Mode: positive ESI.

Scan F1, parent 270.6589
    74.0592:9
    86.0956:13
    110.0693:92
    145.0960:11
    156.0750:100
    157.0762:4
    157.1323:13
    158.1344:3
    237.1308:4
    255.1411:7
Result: Unknown. Retention time: 45 s.

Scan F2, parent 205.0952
    91.0532:6 C7H7+
    115.0523:20 C9H7+ loss of C2H6N2O2
    116.0582:3
    117.0567:13
    118.0631:100 C8H8N+ from *c1c[nH]c2ccccc12
    119.0664:7
    130.0629:20 C9H8N+ indolylmethyl (quinolinium)
    132.0783:30 C9H10N+ from *Cc1c[nH]c2ccccc12
    142.0631:25 C10H8N+ loss of CH5NO2
    143.0705:51
    144.0781:48
    145.0820:4
    146.0579:100 C9H8NO+ loss of C2H5NO
    147.0606:8
    155.0589:3
    159.0897:18 C10H11N2+ tryptophan immonium
    160.0735:3
    170.0578:19 C11H8NO+ loss of H2O + NH3
    188.0682:17 C11H10NO2+ loss of NH3
Result: Likely Tryptophan, NC(Cc1c[nH]c2ccccc12)C(=O)O (C11H12N2O2, [M+H]+). Class: Indoles and derivatives. (p = 0.72). Retention time: 55 s.
Chance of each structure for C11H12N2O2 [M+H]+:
Tryptophan, NC(Cc1c[nH]c2ccccc12)C(=O)O (72%)
something else (28%)

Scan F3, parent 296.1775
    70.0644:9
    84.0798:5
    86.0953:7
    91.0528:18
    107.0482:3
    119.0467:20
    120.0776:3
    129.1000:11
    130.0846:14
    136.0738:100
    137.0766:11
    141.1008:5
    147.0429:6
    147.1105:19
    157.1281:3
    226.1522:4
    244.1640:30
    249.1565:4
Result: Tentative formulas, best first: C18H22N3O+ 0.16. Fragments with one fitting formula: 147.1105 C6H15N2O2+, 86.0953 C5H12N+, 70.0644 C4H8N+. Retention time: 71 s.

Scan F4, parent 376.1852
    70.0643:22 C4H8N+
    136.0758:6 C8H10NO+
    167.1174:5 C9H15N2O+
    182.0815:6
    279.1319:100 C14H19N2O4+ loss of C5H7NO
    280.1340:15
    376.1848:29 C19H26N3O5+ precursor
Result: [M+H]+ of C19H25N3O5; a weak lead is Pro-Pro-Tyr, O=C(O)C(Cc1ccc(O)cc1)NC(=O)C1CCCN1C(=O)C1CCCN1 or something close to it. Class: Polypeptides. (p = 0.65). Retention time: 71 s.
Chance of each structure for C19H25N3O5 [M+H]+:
Pro-Pro-Tyr, O=C(O)C(Cc1ccc(O)cc1)NC(=O)C1CCCN1C(=O)C1CCCN1 (65%)
something else (35%)

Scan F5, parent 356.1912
    86.0957:25 C5H12N+
    102.0546:9 C4H8NO2+
    110.0695:81 C5H8N3+
    120.0625:9
    127.0844:15
    130.0476:16
    136.0382:16 C7H6NO2+
    155.0793:18 C7H11N2O2+
    166.0593:50 C7H8N3O2+
    171.0733:12
    178.1300:27
    187.1060:21 C8H15N2O3+
    207.0864:27 C9H11N4O2+
    223.1558:21
    234.1223:32 C12H16N3O2+
    235.0811:15
    250.1664:19
    251.1481:100 C12H19N4O2+
    252.1075:39 C10H14N5O3+
    252.1506:9
    347.1853:16
    348.1700:11
Result: Tentative composition C15H26N5O5+. This spectrum alone may not be enough to confirm it. (p = 0.54). Retention time: 75 s.
Chance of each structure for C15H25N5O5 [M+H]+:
CC(C)C(NC(=O)C(N)C(C)O)C(=O)NC(Cc1cnc[nH]1)C(=O)O (21%)
something else (79%)

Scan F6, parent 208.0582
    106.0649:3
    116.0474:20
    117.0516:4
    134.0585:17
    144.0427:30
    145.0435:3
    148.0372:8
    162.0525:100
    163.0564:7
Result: Tentative formulas, best first: C8H11NNaO4+ 0.10. Retention time: 103 s.

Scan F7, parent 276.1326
    114.0637:6
    118.0637:12 C8H8N+
    132.0804:7 C9H10N+
    144.0778:21
    146.0572:72
    147.0591:5
    159.0892:11 C10H11N2+
    160.0703:4 C5H10N3O3+
    162.0554:4
    170.0561:12
    188.0684:100 C11H10NO2+ loss of C3H8N2O
    189.0689:12
Result: [M+H]+ of C14H17N3O3; probably Alanyl-tryptophan, CC(N)C(=O)NC(Cc1c[nH]c2ccccc12)C(=O)O or a near isomer. Class: Carboxylic acids and derivatives. (p = 0.71). Retention time: 104 s.
Chance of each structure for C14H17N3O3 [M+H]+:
Alanyl-tryptophan, CC(N)C(=O)NC(Cc1c[nH]c2ccccc12)C(=O)O (71%)
something else (29%)

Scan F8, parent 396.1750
    88.0399:4
    118.0855:3
    119.0480:4 C8H7O+
    135.0663:7
    136.0737:100 C8H10NO+
    137.0755:11
    146.0579:28 C9H8NO+
    147.0620:3
    160.0744:5 C10H10NO+
    188.0678:8 C11H10NO2+
    191.0802:10 C10H11N2O2+
    206.0795:18 C11H12NO3+
    216.0632:5 C12H10NO3+
    233.0892:5 C12H13N2O3+
    234.0772:7
    251.0998:81 C12H15N2O4+
    252.1025:10
Result: [M+H]+ of C18H25N3O7; a weak lead is Asp-Tyr-Val, CC(C)C(NC(=O)C(Cc1ccc(O)cc1)NC(=O)C(N)CC(=O)O)C(=O)O or something close to it. (p = 0.68). Retention time: 108 s.
Chance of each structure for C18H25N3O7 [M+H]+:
Asp-Tyr-Val, CC(C)C(NC(=O)C(Cc1ccc(O)cc1)NC(=O)C(N)CC(=O)O)C(=O)O (68%)
something else (32%)

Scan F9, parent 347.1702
    84.0803:4 C5H10N+
    86.0968:9 C5H12N+
    99.0544:26 C4H7N2O+
    110.0699:7 C5H8N3+
    130.0636:21 C9H8N+
    132.0792:53 C9H10N+
    133.0819:5
    144.0785:26 C10H10N+
    158.0818:23
    159.0887:100
    160.0927:18
    168.0809:6
    169.0744:11 C11H9N2+
    170.0576:29 C11H8NO+
    171.1476:5 C9H19N2O+
    185.1050:14 C12H13N2+
    187.0847:48 C11H11N2O+
    188.0894:7
    213.1008:4 C13H13N2O+
    230.1270:34 C13H16N3O+
    231.1309:8
    259.1082:27
Result: [M+H]+ of C17H22N4O4; probably CC(N)C(=O)NC(Cc1c[nH]c2ccccc12)C(=O)NC(C)C(=O)O or a near isomer. Class: Polypeptides. (p = 0.78). Retention time: 122 s.
Chance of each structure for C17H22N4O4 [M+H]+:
CC(N)C(=O)NC(Cc1c[nH]c2ccccc12)C(=O)NC(C)C(=O)O (78%)
something else (22%)

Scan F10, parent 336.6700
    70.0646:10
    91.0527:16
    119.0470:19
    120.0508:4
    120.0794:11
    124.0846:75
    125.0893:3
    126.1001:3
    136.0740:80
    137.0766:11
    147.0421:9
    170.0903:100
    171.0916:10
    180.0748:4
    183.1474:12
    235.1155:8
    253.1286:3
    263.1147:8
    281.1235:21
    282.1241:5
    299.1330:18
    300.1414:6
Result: Fragments with one fitting formula: 70.0646 C4H8N+. Retention time: 131 s.

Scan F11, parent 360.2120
    72.0802:15 C4H10N+
    84.0441:10 C4H6NO+
    86.0952:48 C5H12N+
    101.0700:3
    102.0530:34 C4H8NO2+
    103.0554:4
    110.0697:13 C5H8N3+
    118.0844:10 C5H12NO2+
    129.0645:33 C5H9N2O2+
    143.1180:3
    155.0899:6
    170.1166:20 C9H16NO2+
    173.0891:4
    183.1129:4
    197.1266:61 C10H17N2O2+
    198.1325:5
    215.1368:100 C10H19N2O3+
    216.1403:9
    225.1218:3
    231.1657:8
    243.1334:4
    266.1223:6
Result: [M+H]+ of C16H29N3O6; a weak lead is Glu-Ile-Val, CCC(C)C(NC(=O)C(N)CCC(=O)O)C(=O)NC(C(=O)O)C(C)C or something close to it. Class: Polypeptides. (p = 0.51). Retention time: 133 s.
Chance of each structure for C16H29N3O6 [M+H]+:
Glu-Ile-Val, CCC(C)C(NC(=O)C(N)CCC(=O)O)C(=O)NC(C(=O)O)C(C)C (34%)
Glu-Leu-Val, CC(C)CC(NC(=O)C(N)CCC(=O)O)C(=O)NC(C(=O)O)C(C)C (9%)
something else (57%)

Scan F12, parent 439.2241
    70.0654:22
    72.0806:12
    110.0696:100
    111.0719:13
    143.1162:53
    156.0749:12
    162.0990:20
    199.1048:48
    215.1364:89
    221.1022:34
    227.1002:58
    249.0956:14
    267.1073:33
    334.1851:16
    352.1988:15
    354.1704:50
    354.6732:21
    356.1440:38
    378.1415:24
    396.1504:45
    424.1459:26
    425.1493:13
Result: Fragments with one fitting formula: 72.0806 C4H10N+, 70.0654 C4H8N+. Often a marker: 70.0654 (proline immonium); isomers are possible. Retention time: 135 s.

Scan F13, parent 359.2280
    72.0814:10 C4H10N+
    83.0586:9 C4H7N2+
    86.0961:15 C5H12N+
    101.0697:6 C4H9N2O+
    110.0705:11 C5H8N3+
    118.0856:7 C5H12NO2+
    129.0634:11 C5H9N2O2+
    129.1013:8 C6H13N2O+
    132.0994:9
    138.0888:28
    143.1156:9 C7H15N2O+
    155.1157:27 C8H15N2O+
    156.0803:5 C11H10N+
    171.1090:19
    182.1269:60 C9H16N3O+
    183.1109:100 C9H15N2O2+
    184.1176:5
    185.1130:3
    200.1371:31 C9H18N3O2+
    210.1216:9 C10H16N3O2+
    228.1312:5 C10H18N3O3+
    341.2161:9 C16H29N4O4+ loss of H2O
Result: [M+H]+ of C16H30N4O5; a weak lead is Gln-Val-Leu, CC(C)CC(NC(=O)C(NC(=O)C(N)CCC(N)=O)C(C)C)C(=O)O or something close to it. (p = 0.52). Retention time: 137 s.
Chance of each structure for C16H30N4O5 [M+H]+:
Gln-Val-Leu, CC(C)CC(NC(=O)C(NC(=O)C(N)CCC(N)=O)C(C)C)C(=O)O (37%)
Gln-Val-Ile, CCC(C)C(NC(=O)C(NC(=O)C(N)CCC(N)=O)C(C)C)C(=O)O (11%)
something else (52%)

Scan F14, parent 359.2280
    72.0813:10 C4H10N+
    83.0602:6 C4H7N2+
    84.0434:22 C4H6NO+
    86.0957:18 C5H12N+
    101.0702:10 C4H9N2O+
    110.0690:9 C5H8N3+
    118.0853:8 C5H12NO2+
    127.0898:5
    129.0646:10 C5H9N2O2+
    132.0999:8 C6H14NO2+
    138.0892:46 C8H12NO+
    143.1157:7 C7H15N2O+
    155.1159:20 C8H15N2O+
    156.0732:6
    159.0913:5 C10H11N2+
    171.1114:18 C8H15N2O2+
    182.1270:83 C9H16N3O+
    183.1110:100 C9H15N2O2+
    184.1135:10
    200.1368:37 C9H18N3O2+
    210.1216:10 C10H16N3O2+
    341.2154:10 C16H29N4O4+ loss of H2O
Result: [M+H]+ of C16H30N4O5; a weak lead is Gln-Val-Leu, CC(C)CC(NC(=O)C(NC(=O)C(N)CCC(N)=O)C(C)C)C(=O)O or something close to it. (p = 0.52). Retention time: 138 s.
Chance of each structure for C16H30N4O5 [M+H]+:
Gln-Val-Leu, CC(C)CC(NC(=O)C(NC(=O)C(N)CCC(N)=O)C(C)C)C(=O)O (37%)
Gln-Val-Ile, CCC(C)C(NC(=O)C(NC(=O)C(N)CCC(N)=O)C(C)C)C(=O)O (11%)
something else (52%)

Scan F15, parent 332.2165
    70.0640:11 C4H8N+
    74.0598:9 C3H8NO+
    86.0950:36 C5H12N+
    101.0699:17 C4H9N2O+
    110.0700:8 C5H8N3+
    112.1131:5
    120.0794:24
    128.1044:16
    129.0995:8
    132.1002:10 C6H14NO2+
    133.0320:5
    150.0564:9
    155.0831:5 C12H11+
    155.1127:4
    156.0750:4 C6H10N3O2+
    157.1314:25 C8H17N2O+
    173.1264:100 C8H17N2O2+
    174.1255:8 C12H16N+
    187.1075:18 C8H15N2O3+
    201.1228:9 C9H17N2O3+
    229.1496:11
    230.1577:5
Result: C15H30N3O5+; most likely C15H29N3O5 as [M+H]+. No structure assigned. (p = 0.90). Retention time: 139 s.
Chance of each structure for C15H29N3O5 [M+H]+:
Ser-Leu-Leu, CC(C)CC(NC(=O)C(CC(C)C)NC(=O)C(N)CO)C(=O)O (8%)
Ser-Leu-Ile, CCC(C)C(NC(=O)C(CC(C)C)NC(=O)C(N)CO)C(=O)O (5%)
Ser-Ile-Ile, CCC(C)C(NC(=O)C(NC(=O)C(N)CO)C(C)CC)C(=O)O (5%)
Ser-Ile-Leu, CCC(C)C(NC(=O)C(N)CO)C(=O)NC(CC(C)C)C(=O)O (4%)
something else (78%)

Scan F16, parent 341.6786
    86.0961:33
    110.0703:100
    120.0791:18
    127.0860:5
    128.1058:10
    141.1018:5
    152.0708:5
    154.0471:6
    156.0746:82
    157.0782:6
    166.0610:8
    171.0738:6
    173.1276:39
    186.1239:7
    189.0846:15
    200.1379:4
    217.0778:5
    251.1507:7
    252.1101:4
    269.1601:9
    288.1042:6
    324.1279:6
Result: Fragments with one fitting formula: 141.1018 C7H13N2O+, 86.0961 C5H12N+. Often a marker: 86.0961 (leucine or isoleucine immonium); isomers are possible. Retention time: 143 s.

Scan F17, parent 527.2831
    86.0963:8 C5H12N+
    129.1001:22
    147.0749:17 C5H11N2O3+
    157.0947:18
    184.1056:8 C8H14N3O2+
    195.0740:11 C9H11N2O3+
    201.1218:100 C9H17N2O3+
    202.1239:6
    203.0998:40 C8H15N2O4+
    212.1013:17 C9H14N3O3+
    220.1434:11 C12H18N3O+
    229.1167:54
    266.1486:48 C13H20N3O3+
    267.1494:9
    286.1379:73 C12H20N3O5+
    307.1741:7
    308.1591:50 C15H22N3O4+
    309.1609:9
    325.1855:35
    326.1884:6
    357.2131:9
    385.2054:9 C17H29N4O6+
Result: C23H39N6O8+; most likely C23H38N6O8 as [M+H]+. No structure assigned. This scan alone may not settle the call. (p = 0.86). Retention time: 150 s.

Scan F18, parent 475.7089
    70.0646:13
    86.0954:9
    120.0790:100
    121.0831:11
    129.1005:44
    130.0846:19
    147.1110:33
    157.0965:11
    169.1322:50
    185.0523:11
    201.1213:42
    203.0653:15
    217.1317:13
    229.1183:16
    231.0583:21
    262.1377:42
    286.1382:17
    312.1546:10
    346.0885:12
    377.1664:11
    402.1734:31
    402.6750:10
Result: Fragments with one fitting formula: 147.1110 C6H15N2O2+, 86.0954 C5H12N+, 70.0646 C4H8N+. Retention time: 154 s.

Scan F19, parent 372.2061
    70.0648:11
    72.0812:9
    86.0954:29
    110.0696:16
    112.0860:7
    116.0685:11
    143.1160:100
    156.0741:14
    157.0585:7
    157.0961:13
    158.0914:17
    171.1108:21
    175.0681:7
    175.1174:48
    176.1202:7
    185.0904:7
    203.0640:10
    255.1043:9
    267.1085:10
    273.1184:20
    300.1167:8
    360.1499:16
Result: Fragments with one fitting formula: 116.0685 C5H10NO2+, 86.0954 C5H12N+, 72.0812 C4H10N+, 70.0648 C4H8N+. Often a marker: 86.0954 (leucine or isoleucine immonium); isomers are possible. Retention time: 155 s.

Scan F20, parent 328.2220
    70.0648:30 C4H8N+
    71.0702:4
    72.0794:5 C4H10N+
    86.0952:14 C5H12N+
    110.0681:10
    132.0999:4
    136.0731:3
    169.1328:6 C9H17N2O+
    183.1466:10 C10H19N2O+
    197.1274:3
    215.1358:34 C10H19N2O3+
    216.1418:6
    229.1533:100 C11H21N2O3+ loss of C5H9NO
    230.1557:16
Result: [M+H]+ of C16H29N3O4; a weak lead is CCC(C)C(NC(=O)C1CCCN1C(=O)C(N)C(C)C)C(=O)O or something close to it. (p = 0.52). Retention time: 158 s.
Chance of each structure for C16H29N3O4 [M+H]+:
CCC(C)C(NC(=O)C1CCCN1C(=O)C(N)C(C)C)C(=O)O (32%)
Diprotin B, CC(C)CC(NC(=O)C1CCCN1C(=O)C(N)C(C)C)C(=O)O (21%)
Ile-Pro-Val, CCC(C)C(N)C(=O)N1CCCC1C(=O)NC(C(=O)O)C(C)C (4%)
something else (43%)

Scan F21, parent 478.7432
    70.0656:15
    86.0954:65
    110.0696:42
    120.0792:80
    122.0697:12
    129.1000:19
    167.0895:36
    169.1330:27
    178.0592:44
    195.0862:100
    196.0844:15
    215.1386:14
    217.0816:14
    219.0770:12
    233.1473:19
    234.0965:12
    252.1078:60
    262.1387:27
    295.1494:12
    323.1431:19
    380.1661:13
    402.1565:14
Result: Fragments with one fitting formula: 169.1330 C9H17N2O+, 86.0954 C5H12N+, 70.0656 C4H8N+. Often a marker: 86.0954 (leucine or isoleucine immonium); isomers are possible. Retention time: 159 s.

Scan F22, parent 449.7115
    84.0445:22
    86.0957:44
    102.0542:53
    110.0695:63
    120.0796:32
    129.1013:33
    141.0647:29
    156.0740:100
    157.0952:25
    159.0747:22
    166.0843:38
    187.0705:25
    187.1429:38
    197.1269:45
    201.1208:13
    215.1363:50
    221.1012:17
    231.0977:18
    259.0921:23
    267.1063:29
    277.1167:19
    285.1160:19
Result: Fragments with one fitting formula: 102.0542 C4H8NO2+, 86.0957 C5H12N+, 84.0445 C4H6NO+. Often a marker: 86.0957 (leucine or isoleucine immonium), 84.0445 (glutamate or glutamine fragment); isomers are possible. Retention time: 164 s.

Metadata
Organism: Mus musculus
Instrument: impact
Preparation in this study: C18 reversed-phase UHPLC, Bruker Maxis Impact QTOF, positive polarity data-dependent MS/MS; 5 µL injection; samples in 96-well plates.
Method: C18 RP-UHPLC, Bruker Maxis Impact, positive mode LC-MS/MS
Keywords: GNPS, Metabolomics, mus musculus
